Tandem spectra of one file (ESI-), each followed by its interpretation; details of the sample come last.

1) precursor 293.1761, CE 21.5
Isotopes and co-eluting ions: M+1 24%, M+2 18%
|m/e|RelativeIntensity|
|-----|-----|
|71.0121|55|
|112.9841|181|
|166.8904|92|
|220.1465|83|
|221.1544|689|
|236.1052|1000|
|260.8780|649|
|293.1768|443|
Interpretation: Best ion formula, uncertain: C17H25O4-. The call may need more than this one scan. Confidence 0.84. It comes off at 2251 s.
Annotated peaks: 293.1768 C17H25O4- (precursor); 236.1052 C13H16O4-•; 221.1544 C14H21O2- (loss of C3H4O2)

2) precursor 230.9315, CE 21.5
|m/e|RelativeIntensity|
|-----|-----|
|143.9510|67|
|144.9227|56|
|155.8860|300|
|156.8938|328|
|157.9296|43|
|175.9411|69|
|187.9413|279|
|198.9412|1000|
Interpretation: Reads as inorganic or metal-containing ion. Confidence 0.80. It comes off at 2251 s.

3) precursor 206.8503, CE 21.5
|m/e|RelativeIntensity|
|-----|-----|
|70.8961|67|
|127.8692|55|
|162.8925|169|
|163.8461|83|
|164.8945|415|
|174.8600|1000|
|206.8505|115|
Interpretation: Reads as inorganic or metal-containing ion. Confidence 0.80. The spectrum may be mixed. It comes off at 2251 s.

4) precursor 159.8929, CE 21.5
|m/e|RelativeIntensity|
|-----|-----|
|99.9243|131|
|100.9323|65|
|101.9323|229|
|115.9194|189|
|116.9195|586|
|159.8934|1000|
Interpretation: Reads as inorganic or metal-containing ion. Confidence 0.80. The spectrum may be mixed. It comes off at 2251 s.

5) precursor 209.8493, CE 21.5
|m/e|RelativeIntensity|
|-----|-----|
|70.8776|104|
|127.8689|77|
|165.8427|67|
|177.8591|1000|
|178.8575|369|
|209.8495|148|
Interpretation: Reads as inorganic or metal-containing ion. Confidence 0.80. It comes off at 2251 s.

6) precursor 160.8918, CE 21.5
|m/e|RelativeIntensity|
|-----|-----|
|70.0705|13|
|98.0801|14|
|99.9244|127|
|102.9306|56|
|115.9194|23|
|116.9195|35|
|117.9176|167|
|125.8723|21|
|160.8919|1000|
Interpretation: Reads as inorganic or metal-containing ion. Confidence 0.80. The spectrum may be mixed. It comes off at 2251 s.

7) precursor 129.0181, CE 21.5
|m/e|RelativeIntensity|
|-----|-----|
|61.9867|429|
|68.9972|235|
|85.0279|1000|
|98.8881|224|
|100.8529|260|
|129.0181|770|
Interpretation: Reads as inorganic or metal-containing ion. A better scan would help confirm this. Confidence 0.78. The spectrum may be mixed. It comes off at 2251 s.

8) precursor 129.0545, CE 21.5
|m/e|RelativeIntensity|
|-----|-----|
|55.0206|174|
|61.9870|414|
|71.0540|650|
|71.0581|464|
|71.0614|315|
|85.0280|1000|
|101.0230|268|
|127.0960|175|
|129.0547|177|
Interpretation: Unknown. The spectrum may be mixed. It comes off at 2251 s.

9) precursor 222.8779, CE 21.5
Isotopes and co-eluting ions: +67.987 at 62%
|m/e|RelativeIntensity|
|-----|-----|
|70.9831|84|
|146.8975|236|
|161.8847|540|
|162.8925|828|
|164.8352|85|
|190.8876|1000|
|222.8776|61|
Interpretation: Reads as inorganic or metal-containing ion. Confidence 0.80. It comes off at 2252 s.

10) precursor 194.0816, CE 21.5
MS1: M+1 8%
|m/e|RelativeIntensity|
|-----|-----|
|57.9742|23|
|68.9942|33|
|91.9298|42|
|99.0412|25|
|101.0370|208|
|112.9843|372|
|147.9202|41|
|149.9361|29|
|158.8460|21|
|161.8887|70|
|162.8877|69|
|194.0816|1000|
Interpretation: Reads as inorganic or metal-containing ion. A better scan would help confirm this. Confidence 0.78. It comes off at 2252 s.

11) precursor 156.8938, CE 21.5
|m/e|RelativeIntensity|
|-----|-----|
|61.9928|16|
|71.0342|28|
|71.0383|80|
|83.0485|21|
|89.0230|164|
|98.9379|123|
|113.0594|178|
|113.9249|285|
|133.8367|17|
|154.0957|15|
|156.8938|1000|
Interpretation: Reads as inorganic or metal-containing ion. Confidence 0.80. The spectrum may be mixed. It comes off at 2253 s.

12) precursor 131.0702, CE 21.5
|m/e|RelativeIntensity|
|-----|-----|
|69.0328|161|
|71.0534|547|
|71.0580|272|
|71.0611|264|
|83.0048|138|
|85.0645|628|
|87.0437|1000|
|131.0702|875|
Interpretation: Precursor loses CH2O2 to 85.0645. The spectrum may be mixed. It comes off at 2253 s.

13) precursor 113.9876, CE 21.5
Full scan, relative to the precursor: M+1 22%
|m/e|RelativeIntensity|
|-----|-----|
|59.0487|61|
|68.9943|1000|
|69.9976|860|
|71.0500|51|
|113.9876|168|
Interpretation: Precursor loses CO2 to 69.9976. It comes off at 2254 s.

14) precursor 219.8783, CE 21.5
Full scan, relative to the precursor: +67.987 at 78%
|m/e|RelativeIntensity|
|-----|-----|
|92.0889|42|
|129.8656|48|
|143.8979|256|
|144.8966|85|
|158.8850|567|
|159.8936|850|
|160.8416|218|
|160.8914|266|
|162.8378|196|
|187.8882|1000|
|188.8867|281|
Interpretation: Reads as inorganic or metal-containing ion. Confidence 0.80. It comes off at 2254 s.

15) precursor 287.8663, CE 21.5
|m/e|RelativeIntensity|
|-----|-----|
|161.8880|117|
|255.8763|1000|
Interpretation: Reads as inorganic or metal-containing ion. A better scan would help confirm this. Confidence 0.78. It comes off at 2254 s.

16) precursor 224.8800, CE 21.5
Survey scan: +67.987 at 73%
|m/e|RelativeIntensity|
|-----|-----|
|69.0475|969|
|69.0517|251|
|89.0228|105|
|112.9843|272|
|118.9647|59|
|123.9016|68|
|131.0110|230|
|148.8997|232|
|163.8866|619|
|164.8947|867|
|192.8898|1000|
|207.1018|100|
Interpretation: Reads as inorganic or metal-containing ion. Confidence 0.80. It comes off at 2254 s.

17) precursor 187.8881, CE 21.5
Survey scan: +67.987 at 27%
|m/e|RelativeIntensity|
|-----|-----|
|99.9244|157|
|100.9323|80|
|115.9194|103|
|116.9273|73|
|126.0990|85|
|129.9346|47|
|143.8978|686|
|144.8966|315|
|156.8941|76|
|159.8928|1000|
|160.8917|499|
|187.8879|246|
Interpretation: Reads as inorganic or metal-containing ion. Confidence 0.80. It comes off at 2254 s.

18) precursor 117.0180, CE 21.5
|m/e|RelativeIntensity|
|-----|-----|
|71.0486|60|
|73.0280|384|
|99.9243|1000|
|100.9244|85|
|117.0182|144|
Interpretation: Reads as inorganic or metal-containing ion. Confidence 0.80. The spectrum may be mixed. It comes off at 2254 s.

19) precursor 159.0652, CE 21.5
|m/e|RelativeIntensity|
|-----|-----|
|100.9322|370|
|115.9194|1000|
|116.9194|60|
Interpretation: Reads as inorganic or metal-containing ion. Confidence 0.80. The spectrum may be mixed. It comes off at 2255 s.

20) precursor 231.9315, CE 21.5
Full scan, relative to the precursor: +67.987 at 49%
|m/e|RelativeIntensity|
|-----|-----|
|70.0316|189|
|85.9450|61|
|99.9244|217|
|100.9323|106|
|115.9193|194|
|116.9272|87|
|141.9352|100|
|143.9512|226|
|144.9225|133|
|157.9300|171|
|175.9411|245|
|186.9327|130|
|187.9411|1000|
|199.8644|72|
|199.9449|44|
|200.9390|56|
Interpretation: Reads as inorganic or metal-containing ion. Confidence 0.80. It comes off at 2255 s.

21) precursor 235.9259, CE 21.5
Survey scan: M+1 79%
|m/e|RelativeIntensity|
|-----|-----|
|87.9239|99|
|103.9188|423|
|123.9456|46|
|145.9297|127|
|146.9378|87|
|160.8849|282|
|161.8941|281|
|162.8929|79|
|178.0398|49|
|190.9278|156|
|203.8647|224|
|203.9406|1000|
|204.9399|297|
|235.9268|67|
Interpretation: Reads as inorganic or metal-containing ion. Confidence 0.80. It comes off at 2255 s.

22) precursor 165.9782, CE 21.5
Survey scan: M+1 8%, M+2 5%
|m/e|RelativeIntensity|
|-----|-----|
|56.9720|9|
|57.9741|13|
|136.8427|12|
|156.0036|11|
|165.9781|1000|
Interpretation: Reads as inorganic or metal-containing ion. Confidence 0.65. It comes off at 2255 s.

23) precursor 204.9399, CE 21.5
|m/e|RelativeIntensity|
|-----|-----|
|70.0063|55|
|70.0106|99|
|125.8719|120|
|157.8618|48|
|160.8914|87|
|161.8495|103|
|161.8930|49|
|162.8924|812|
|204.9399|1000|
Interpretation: Reads as inorganic or metal-containing ion. Confidence 0.80. It comes off at 2255 s.

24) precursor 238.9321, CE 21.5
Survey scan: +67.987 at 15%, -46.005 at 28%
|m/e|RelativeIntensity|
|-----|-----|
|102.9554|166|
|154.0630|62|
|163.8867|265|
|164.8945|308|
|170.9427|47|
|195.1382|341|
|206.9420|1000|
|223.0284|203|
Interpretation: Reads as inorganic or metal-containing ion. Confidence 0.80. It comes off at 2256 s.

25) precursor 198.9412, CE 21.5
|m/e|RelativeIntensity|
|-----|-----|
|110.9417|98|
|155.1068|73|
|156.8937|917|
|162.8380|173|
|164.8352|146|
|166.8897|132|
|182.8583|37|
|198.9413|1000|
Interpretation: Reads as inorganic or metal-containing ion. Confidence 0.80. It comes off at 2256 s.

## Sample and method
Species: Solanum lycopersicum
Mass spectrometer: Thermo Q Exactive Plus Orbitrap
This injection: method: C30 reversed phase, negative mode; strain: Moneymaker; extract: isopropanol/chloroform/methanol lipid extraction; treatment: control (no waterlogging); material: roots; chromatography: Reversed phase; Thermo Accucore C30 (150 x 2.1mm,2.6um)
Data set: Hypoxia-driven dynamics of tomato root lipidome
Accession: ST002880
